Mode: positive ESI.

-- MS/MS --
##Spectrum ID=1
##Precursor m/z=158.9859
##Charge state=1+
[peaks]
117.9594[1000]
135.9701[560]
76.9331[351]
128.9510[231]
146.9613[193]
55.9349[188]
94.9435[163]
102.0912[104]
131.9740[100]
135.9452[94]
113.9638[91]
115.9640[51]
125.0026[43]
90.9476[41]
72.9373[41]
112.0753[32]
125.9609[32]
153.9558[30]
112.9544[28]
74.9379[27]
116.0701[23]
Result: Likely inorganic or metal-containing ion. Estimated probability 0.80. RT = 430 s

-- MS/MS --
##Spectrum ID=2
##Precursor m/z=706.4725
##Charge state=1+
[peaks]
73.0287[1000] = C3H5O2+
247.2062[121] = C17H27O+
89.0597[120] = C4H9O2+
291.2336[90]
133.0854[83] = C6H13O3+
57.0703[63] = C4H9+
134.9605[57]
110.0844[56]
179.0891[51]
79.9685[47]
58.8919[40]
Result: Likely formula C36H64O12 ([M+NH4]+, ion C36H68NO12+). This scan alone may not settle the call. Estimated probability 0.85. RT = 429 s.
Candidates for C36H64O12 [M+NH4]+, with the chance of each: CCCCCCCCCc1ccc(OCCOCCOCCOCCOCCOCCOCCOCCOCCOCCOC=O)cc1 (in silico) (0.12); CCCCCCCCCc1ccc(OCCOCCOCCOCCOCCOCCOCCOCCOCCOCC(=O)OC)cc1 (0.06); CCCCCCCCCc1ccc(OCCOCCOCCOCCOCCOCCOCCOCCOCCOCCC(=O)O)cc1 (0.06); none of these (0.76)

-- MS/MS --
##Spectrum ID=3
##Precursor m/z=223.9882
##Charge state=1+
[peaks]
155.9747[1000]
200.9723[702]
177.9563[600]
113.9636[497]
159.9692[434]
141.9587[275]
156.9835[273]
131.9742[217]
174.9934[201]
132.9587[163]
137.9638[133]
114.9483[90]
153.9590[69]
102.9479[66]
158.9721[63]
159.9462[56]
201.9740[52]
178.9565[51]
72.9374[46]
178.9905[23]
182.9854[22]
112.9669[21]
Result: Likely inorganic or metal-containing ion. Estimated probability 0.80. RT = 432 s

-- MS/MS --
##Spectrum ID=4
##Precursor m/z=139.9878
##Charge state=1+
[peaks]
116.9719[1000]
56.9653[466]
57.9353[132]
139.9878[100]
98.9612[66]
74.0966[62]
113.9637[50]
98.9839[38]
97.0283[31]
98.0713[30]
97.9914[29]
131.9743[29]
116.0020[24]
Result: Likely inorganic or metal-containing ion. Estimated probability 0.80. RT = 425 s

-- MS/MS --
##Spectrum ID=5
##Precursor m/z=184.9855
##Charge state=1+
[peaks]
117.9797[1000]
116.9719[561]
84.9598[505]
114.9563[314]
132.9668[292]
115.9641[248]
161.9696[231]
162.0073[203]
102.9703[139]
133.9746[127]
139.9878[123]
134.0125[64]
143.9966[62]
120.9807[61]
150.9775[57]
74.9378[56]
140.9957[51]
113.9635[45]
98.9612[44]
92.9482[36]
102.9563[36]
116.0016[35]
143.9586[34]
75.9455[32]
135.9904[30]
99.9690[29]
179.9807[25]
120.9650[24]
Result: Likely inorganic or metal-containing ion. Estimated probability 0.80. RT = 424 s

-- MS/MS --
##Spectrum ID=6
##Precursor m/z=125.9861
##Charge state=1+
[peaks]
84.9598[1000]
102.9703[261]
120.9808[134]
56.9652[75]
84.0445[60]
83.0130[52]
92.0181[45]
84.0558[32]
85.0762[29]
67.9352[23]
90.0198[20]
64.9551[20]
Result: Reads as calcium adduct ion (CaC3H4NO2+). Estimated probability 0.65. RT = 426 s

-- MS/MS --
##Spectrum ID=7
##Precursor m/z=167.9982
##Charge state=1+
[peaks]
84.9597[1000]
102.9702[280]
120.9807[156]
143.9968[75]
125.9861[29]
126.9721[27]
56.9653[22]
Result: Likely inorganic or metal-containing ion. Estimated probability 0.80. RT = 416 s

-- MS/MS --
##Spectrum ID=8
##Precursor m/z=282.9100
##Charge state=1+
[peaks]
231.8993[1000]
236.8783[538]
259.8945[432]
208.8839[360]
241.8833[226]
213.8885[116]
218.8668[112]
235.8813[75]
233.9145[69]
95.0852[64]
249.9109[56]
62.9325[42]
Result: Likely inorganic or metal-containing ion. Estimated probability 0.80. RT = 431 s

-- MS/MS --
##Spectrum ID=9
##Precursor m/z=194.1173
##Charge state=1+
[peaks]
194.1175[1000] = precursor
135.0441[552] = C8H7O2+ (C3H9N lost)
58.0656[178] = C3H8N+ (C8H8O2 lost)
155.9744[76]
125.9642[63]
111.9681[52]
112.9666[46]
143.9750[37]
107.0491[23] = C7H7O+ (C4H9NO lost)
149.0593[21]
129.9791[21]
130.9772[20]
102.9482[17]
178.9906[16]
138.0664[14]
68.9429[12]
89.0595[12]
Result: Composition C11H16NO2+; not identified further. This scan alone may not settle the call. Estimated probability 0.95. RT = 429 s

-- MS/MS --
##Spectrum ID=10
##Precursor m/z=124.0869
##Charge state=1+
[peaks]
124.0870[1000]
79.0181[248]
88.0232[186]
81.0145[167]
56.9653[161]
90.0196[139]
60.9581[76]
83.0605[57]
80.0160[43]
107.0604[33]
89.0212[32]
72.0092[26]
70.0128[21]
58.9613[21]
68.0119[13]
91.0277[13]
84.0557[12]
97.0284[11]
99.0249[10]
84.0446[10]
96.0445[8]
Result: Ion formula probably C6H10N3+. RT = 426 s

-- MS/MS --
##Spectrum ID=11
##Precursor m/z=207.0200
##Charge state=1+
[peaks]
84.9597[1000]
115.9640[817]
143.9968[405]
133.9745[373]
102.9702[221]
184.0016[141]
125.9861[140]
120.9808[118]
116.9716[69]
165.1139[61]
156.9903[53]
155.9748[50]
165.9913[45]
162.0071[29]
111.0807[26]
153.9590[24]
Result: Likely inorganic or metal-containing ion. Estimated probability 0.80. RT = 417 s

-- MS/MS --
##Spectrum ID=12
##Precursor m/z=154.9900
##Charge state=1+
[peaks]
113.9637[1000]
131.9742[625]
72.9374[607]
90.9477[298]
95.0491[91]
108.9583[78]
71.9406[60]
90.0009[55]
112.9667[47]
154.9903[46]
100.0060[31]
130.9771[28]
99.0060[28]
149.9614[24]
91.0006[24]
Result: Likely inorganic or metal-containing ion. Estimated probability 0.80. RT = 427 s

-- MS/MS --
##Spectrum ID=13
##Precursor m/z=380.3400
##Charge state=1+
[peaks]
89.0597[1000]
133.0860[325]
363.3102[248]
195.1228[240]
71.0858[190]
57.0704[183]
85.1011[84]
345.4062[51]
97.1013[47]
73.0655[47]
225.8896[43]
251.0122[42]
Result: Fragments with one fitting formula: 133.0860 C6H13O3+, 89.0597 C4H9O2+, 85.1011 C6H13+, 71.0858 C5H11+, 57.0704 C4H9+. Commonly read as 133.0860 (polyethylene glycol unit), 89.0597 (polyethylene glycol unit), though other structures fit. RT = 420 s

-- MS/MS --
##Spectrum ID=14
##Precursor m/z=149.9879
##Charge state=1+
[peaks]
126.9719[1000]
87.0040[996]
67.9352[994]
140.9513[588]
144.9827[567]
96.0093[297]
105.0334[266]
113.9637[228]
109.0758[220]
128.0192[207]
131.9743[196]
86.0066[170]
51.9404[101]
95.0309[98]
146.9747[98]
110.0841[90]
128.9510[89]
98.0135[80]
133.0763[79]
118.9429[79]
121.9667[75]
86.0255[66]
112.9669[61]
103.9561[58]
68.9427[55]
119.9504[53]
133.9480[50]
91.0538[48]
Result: Likely inorganic or metal-containing ion. This scan alone may not settle the call. Estimated probability 0.78. RT = 430 s

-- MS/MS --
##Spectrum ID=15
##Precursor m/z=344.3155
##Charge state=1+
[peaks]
106.0862[1000] = C4H12NO2+
88.0757[529] = C4H10NO+
283.2622[154] = C18H35O2+ (C2H7NO lost)
70.0654[109] = C4H8N+
344.3159[108] = precursor
326.3035[33]
57.0701[21]
Result: [M+H]+ of C20H41NO3; probably N,N-bis(2-hydroxyethyl)hexadecanamide, CCCCCCCCCCCCCCCC(=O)N(CCO)CCO or a near isomer. Likely class: Fatty Acyls. Estimated probability 0.78. RT = 419 s.
Candidates for C20H41NO3 [M+H]+, with the chance of each: N,N-bis(2-hydroxyethyl)hexadecanamide, CCCCCCCCCCCCCCCC(=O)N(CCO)CCO (0.78); none of these (0.22)

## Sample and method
Organism: Homo sapiens
Acquired on: Q Exactive
Preparation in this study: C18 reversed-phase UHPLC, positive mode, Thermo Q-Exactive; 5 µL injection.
Time: 19:00
Method: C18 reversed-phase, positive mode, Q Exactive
Study: SEED - - part 1 Jan 2018
